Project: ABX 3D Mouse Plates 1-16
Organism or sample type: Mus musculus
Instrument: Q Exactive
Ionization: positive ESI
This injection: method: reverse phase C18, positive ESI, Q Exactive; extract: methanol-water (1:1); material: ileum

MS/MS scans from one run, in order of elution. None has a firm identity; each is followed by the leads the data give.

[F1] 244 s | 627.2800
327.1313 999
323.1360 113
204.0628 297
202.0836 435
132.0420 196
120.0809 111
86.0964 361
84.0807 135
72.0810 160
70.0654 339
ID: C33H40N4NaO7+; most likely C33H40N4O7 as [M+Na]+. No structure assigned. Likely class: Tetrapyrroles and derivatives. Another ion of the same compound would help confirm this. Confidence 0.83.
Fragment ions: 204.0628 = C9H11NNaO3+; 202.0836 = C10H13NNaO2+; 132.0420 = C6H7NNaO+; 120.0809 = C8H10N+; 86.0964 = C5H12N+; 84.0807 = C5H10N+; 72.0810 = C4H10N+; 70.0654 = C4H8N+

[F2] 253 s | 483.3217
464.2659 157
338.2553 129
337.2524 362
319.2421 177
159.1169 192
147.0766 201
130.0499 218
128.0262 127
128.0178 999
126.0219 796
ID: The ion is C29H43N2O4+. Another ion of the same compound would help confirm this. Confidence 0.95.
Fragment ions: 337.2524 = C24H33O+; 319.2421 = C24H31+; 159.1169 = C12H15+; 147.0766 = C5H11N2O3+; 130.0499 = C5H8NO3+

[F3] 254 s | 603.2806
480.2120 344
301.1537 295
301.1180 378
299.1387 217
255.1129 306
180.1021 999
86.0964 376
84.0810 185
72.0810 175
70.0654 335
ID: Best ion formula, uncertain: C33H39N4O7+. Confidence 0.76.
Fragment ions: 480.2120 = C26H30N3O6+; 301.1537 = C17H21N2O3+; 301.1180 = C16H17N2O4+; 299.1387 = C17H19N2O3+; 255.1129 = C15H15N2O2+; 180.1021 = C10H14NO2+; 86.0964 = C5H12N+; 84.0810 = C5H10N+; 72.0810 = C4H10N+; 70.0654 = C4H8N+

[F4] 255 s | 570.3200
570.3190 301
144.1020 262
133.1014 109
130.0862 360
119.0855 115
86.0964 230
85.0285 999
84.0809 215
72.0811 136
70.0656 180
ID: By mass alone: 144.1020 C7H14NO2+, 133.1014 C10H13+, 130.0862 C6H12NO2+, 119.0855 C9H11+, 86.0964 C5H12N+, 85.0285 C4H5O2+, 84.0809 C5H10N+, 72.0811 C4H10N+, 70.0656 C4H8N+. Often a marker: 86.0964 (leucine or isoleucine immonium), 84.0809 (lysine or pipecolate immonium), 70.0656 (proline immonium); isomers are possible. Candidate ion formulas, none certain: C36H44NO5+ (score 0.42, explains 86%).

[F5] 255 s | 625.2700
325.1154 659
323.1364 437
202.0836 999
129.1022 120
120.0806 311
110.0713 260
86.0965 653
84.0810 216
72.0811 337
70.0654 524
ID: By mass alone: 120.0806 C8H10N+, 110.0713 C5H8N3+, 86.0965 C5H12N+, 84.0810 C5H10N+, 72.0811 C4H10N+, 70.0654 C4H8N+. Often a marker: 120.0806 (phenylalanine immonium), 110.0713 (histidine immonium), 86.0965 (leucine or isoleucine immonium); isomers are possible.

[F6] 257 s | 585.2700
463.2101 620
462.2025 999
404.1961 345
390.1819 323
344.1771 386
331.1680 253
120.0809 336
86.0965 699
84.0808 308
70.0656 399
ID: Best ion formula, uncertain: C33H37N4O6+. Another ion of the same compound would help confirm this. Confidence 0.74.
Fragment ions: 463.2101 = C28H31O6+; 462.2025 = C26H28N3O5+; 404.1961 = C24H26N3O3+; 390.1819 = C23H24N3O3+; 120.0809 = C8H10N+; 86.0965 = C5H12N+; 84.0808 = C5H10N+; 70.0656 = C4H8N+

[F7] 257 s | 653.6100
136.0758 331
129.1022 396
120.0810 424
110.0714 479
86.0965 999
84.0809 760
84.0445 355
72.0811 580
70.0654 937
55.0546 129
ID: By mass alone: 136.0758 C8H10NO+, 120.0810 C8H10N+, 110.0714 C5H8N3+, 86.0965 C5H12N+, 84.0809 C5H10N+, 84.0445 C4H6NO+, 72.0811 C4H10N+, 70.0654 C4H8N+, 55.0546 C4H7+. Often a marker: 136.0758 (tyrosine immonium), 120.0810 (phenylalanine immonium), 110.0714 (histidine immonium); isomers are possible.

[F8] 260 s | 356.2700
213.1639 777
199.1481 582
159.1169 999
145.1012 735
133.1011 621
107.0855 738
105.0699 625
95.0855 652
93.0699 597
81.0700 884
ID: By mass alone: 159.1169 C12H15+, 145.1012 C11H13+, 133.1011 C10H13+, 107.0855 C8H11+, 105.0699 C8H9+, 95.0855 C7H11+, 93.0699 C7H9+, 81.0700 C6H9+. Candidate ion formulas, none certain: C22H34N3O+ (score 0.15, explains 100%).

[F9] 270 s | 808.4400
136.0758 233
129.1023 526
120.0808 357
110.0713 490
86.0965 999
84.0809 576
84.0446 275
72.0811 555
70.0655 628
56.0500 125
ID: By mass alone: 136.0758 C8H10NO+, 120.0808 C8H10N+, 110.0713 C5H8N3+, 86.0965 C5H12N+, 84.0809 C5H10N+, 84.0446 C4H6NO+, 72.0811 C4H10N+, 70.0655 C4H8N+, 56.0500 C3H6N+. Often a marker: 136.0758 (tyrosine immonium), 120.0808 (phenylalanine immonium), 110.0713 (histidine immonium); isomers are possible.

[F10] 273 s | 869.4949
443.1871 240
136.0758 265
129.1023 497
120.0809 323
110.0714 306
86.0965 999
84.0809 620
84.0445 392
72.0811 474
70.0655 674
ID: By mass alone: 136.0758 C8H10NO+, 120.0809 C8H10N+, 110.0714 C5H8N3+, 86.0965 C5H12N+, 84.0809 C5H10N+, 84.0445 C4H6NO+, 72.0811 C4H10N+, 70.0655 C4H8N+. Often a marker: 136.0758 (tyrosine immonium), 120.0809 (phenylalanine immonium), 110.0714 (histidine immonium); isomers are possible.

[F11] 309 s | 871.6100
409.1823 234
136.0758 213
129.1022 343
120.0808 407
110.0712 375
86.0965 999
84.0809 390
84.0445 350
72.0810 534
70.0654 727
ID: By mass alone: 136.0758 C8H10NO+, 120.0808 C8H10N+, 110.0712 C5H8N3+, 86.0965 C5H12N+, 84.0809 C5H10N+, 84.0445 C4H6NO+, 72.0810 C4H10N+, 70.0654 C4H8N+. Often a marker: 136.0758 (tyrosine immonium), 120.0808 (phenylalanine immonium), 110.0712 (histidine immonium); isomers are possible.

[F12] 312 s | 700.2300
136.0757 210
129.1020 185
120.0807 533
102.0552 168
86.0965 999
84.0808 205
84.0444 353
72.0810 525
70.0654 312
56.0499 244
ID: By mass alone: 136.0757 C8H10NO+, 120.0807 C8H10N+, 102.0552 C4H8NO2+, 86.0965 C5H12N+, 84.0808 C5H10N+, 84.0444 C4H6NO+, 72.0810 C4H10N+, 70.0654 C4H8N+, 56.0499 C3H6N+. Often a marker: 136.0757 (tyrosine immonium), 120.0807 (phenylalanine immonium), 86.0965 (leucine or isoleucine immonium); isomers are possible.

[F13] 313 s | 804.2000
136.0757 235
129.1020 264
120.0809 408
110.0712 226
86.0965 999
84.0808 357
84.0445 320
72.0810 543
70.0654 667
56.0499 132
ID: By mass alone: 136.0757 C8H10NO+, 120.0809 C8H10N+, 110.0712 C5H8N3+, 86.0965 C5H12N+, 84.0808 C5H10N+, 84.0445 C4H6NO+, 72.0810 C4H10N+, 70.0654 C4H8N+, 56.0499 C3H6N+. Often a marker: 136.0757 (tyrosine immonium), 120.0809 (phenylalanine immonium), 110.0712 (histidine immonium); isomers are possible.

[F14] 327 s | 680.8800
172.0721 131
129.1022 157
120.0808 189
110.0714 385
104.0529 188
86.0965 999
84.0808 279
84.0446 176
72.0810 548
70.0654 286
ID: By mass alone: 120.0808 C8H10N+, 86.0965 C5H12N+, 84.0808 C5H10N+, 84.0446 C4H6NO+, 72.0810 C4H10N+, 70.0654 C4H8N+. Often a marker: 120.0808 (phenylalanine immonium), 86.0965 (leucine or isoleucine immonium), 84.0808 (lysine or pipecolate immonium); isomers are possible.

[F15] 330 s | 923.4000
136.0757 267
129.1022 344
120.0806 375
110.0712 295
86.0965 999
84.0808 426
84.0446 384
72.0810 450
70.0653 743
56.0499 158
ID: By mass alone: 136.0757 C8H10NO+, 120.0806 C8H10N+, 110.0712 C5H8N3+, 86.0965 C5H12N+, 84.0808 C5H10N+, 84.0446 C4H6NO+, 72.0810 C4H10N+, 70.0653 C4H8N+, 56.0499 C3H6N+. Often a marker: 136.0757 (tyrosine immonium), 120.0806 (phenylalanine immonium), 110.0712 (histidine immonium); isomers are possible.

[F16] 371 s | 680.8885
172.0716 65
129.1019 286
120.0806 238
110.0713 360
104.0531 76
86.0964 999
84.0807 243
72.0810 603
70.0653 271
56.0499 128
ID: By mass alone: 172.0716 C6H10N3O3+, 120.0806 C8H10N+, 110.0713 C5H8N3+, 86.0964 C5H12N+, 84.0807 C5H10N+, 72.0810 C4H10N+, 70.0653 C4H8N+, 56.0499 C3H6N+. Often a marker: 120.0806 (phenylalanine immonium), 110.0713 (histidine immonium), 86.0964 (leucine or isoleucine immonium); isomers are possible.

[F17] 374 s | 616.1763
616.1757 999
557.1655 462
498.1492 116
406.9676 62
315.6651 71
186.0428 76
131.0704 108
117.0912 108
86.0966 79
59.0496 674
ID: By mass alone: 131.0704 C6H11O3+, 117.0912 C6H13O2+, 86.0966 C5H12N+, 59.0496 C3H7O+. Candidate ion formulas, none certain: C28H30N3O13+ (score 0.28, explains 79%).

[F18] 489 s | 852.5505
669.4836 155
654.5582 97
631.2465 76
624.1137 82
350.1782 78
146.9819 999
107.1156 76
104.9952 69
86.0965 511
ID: A weak lead: PC 40:8, C48H80NO8P, [M+Na]+. Confidence 0.50.
Fragment ions: 146.9819 = C2H5NaO4P+; 104.9952 = C4H2NaO2+; 86.0965 = C5H12N+

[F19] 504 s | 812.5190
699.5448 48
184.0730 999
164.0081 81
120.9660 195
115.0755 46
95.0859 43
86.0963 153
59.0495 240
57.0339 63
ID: Best ion formula, uncertain: C47H75NO8P+. Likely class: Glycerophospholipids. Confidence 0.78.
Fragment ions: 184.0730 = C5H15NO4P+; 115.0755 = C6H11O2+; 95.0859 = C7H11+; 86.0963 = C5H12N+; 59.0495 = C3H7O+; 57.0339 = C3H5O+

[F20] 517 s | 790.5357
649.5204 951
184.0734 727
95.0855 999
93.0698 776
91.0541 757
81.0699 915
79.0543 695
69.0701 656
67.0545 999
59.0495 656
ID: Best ion formula, uncertain: C45H77NO8P+. Likely class: Glycerophospholipids. Confidence 0.87.
Fragment ions: 649.5204 = C43H69O4+; 184.0734 = C5H15NO4P+; 95.0855 = C7H11+; 93.0698 = C7H9+; 91.0541 = C7H7+; 81.0699 = C6H9+; 79.0543 = C6H7+; 69.0701 = C5H9+; 67.0545 = C5H7+; 59.0495 = C3H7O+

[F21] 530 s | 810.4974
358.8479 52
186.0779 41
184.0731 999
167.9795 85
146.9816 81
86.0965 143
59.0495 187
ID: By mass alone: 86.0965 C5H12N+, 59.0495 C3H7O+.

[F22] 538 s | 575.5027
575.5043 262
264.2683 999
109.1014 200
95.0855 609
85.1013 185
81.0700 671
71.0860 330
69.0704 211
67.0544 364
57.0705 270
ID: The ion is C37H67O4+. Likely class: Glycerolipids. Confidence 1.00.
Fragment ions: 575.5043 = C37H67O4+ (precursor); 109.1014 = C8H13+; 95.0855 = C7H11+; 85.1013 = C6H13+; 81.0700 = C6H9+; 71.0860 = C5H11+; 69.0704 = C5H9+; 67.0544 = C5H7+; 57.0705 = C4H9+

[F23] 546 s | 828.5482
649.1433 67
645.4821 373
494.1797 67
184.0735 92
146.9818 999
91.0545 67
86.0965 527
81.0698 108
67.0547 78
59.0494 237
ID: Likely the lipid PC 38:6 (C46H80NO8P, [M+Na]+). Confidence 0.86.
Fragment ions: 146.9818 = C2H5NaO4P+; 91.0545 = C7H7+; 86.0965 = C5H12N+; 81.0698 = C6H9+; 67.0547 = C5H7+; 59.0494 = C3H7O+

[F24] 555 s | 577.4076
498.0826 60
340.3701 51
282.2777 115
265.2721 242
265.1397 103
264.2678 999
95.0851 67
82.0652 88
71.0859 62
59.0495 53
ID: By mass alone: 95.0851 C7H11+, 82.0652 C5H8N+, 71.0859 C5H11+, 59.0495 C3H7O+.

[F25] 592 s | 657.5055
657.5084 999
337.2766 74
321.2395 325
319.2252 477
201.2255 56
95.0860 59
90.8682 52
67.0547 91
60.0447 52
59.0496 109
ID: Best ion formula, uncertain: C39H70NaO6+. Confidence 0.66.
Fragment ions: 657.5084 = C39H70NaO6+ (precursor); 321.2395 = C18H34NaO3+; 95.0860 = C7H11+; 67.0547 = C5H7+; 59.0496 = C3H7O+

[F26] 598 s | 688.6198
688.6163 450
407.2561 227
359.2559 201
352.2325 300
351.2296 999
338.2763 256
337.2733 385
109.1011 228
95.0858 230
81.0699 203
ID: By mass alone: 109.1011 C8H13+, 95.0858 C7H11+, 81.0699 C6H9+.

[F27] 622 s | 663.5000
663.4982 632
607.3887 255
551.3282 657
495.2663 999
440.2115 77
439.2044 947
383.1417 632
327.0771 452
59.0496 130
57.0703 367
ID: By mass alone: 59.0496 C3H7O+, 57.0703 C4H9+.

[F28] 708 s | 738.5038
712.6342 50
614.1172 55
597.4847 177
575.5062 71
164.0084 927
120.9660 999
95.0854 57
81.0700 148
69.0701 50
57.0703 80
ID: The ion is C39H74NNaO8P+. Likely class: Glycerophospholipids. Confidence 0.97.
Fragment ions: 597.4847 = C37H66NaO4+; 164.0084 = C2H8NNaO4P+; 95.0854 = C7H11+; 81.0700 = C6H9+; 69.0701 = C5H9+; 57.0703 = C4H9+
